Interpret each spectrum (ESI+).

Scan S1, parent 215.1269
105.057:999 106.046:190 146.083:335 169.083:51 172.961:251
Tentative formulas, best first: C12H15N4+ 0.17. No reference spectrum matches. Eluted at 4.7 min.

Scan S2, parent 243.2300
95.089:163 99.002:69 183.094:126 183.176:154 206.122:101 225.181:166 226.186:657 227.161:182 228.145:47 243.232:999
Tentative composition C15H31O2+. A better scan would help confirm this. Some main peaks are unassigned, so the spectrum may be mixed. Eluted at 4.1 min.

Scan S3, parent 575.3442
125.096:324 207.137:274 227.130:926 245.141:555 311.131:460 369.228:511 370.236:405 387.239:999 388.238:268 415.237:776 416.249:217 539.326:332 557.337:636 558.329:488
Ion formula C29H51O11+; adduct and structure open. A better scan would help confirm this. Eluted at 5.2 min.

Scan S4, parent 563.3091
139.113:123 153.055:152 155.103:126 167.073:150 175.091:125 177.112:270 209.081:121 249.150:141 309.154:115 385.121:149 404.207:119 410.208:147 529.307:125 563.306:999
Tentative composition C27H47O12+. A better scan would help confirm this. Eluted at 3.8 min.

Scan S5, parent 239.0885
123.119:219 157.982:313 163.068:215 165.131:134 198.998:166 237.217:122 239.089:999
Tentative composition C10H16NaO5+. Another ion of the same compound would help confirm this. Eluted at 3.7 min.

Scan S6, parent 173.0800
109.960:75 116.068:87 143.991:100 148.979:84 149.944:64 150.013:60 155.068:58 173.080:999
Tentative composition C8H13O4+. A better scan would help confirm this. Eluted at 2.7 min.

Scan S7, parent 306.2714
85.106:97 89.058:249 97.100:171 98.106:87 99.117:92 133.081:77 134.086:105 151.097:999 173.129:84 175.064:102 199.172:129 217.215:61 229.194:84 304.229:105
Tentative composition C17H37O4+. What was isolated is the M+1 isotope of that ion. Eluted at 5.6 min.

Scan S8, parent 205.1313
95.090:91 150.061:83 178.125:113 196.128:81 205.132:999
Tentative composition C10H18N2NaO+. A better scan would help confirm this. Eluted at 3.3 min.

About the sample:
Sample origin: Homo sapiens
Mass spectrometer: maXis
Study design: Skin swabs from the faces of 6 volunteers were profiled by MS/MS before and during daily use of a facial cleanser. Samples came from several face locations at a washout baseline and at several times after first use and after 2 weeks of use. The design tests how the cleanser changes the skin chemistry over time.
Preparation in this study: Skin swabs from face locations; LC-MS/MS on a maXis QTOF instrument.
This injection: time: day 14, 88 hours after use; material: facial skin swab; treatment: Colgate facial cleanser
Data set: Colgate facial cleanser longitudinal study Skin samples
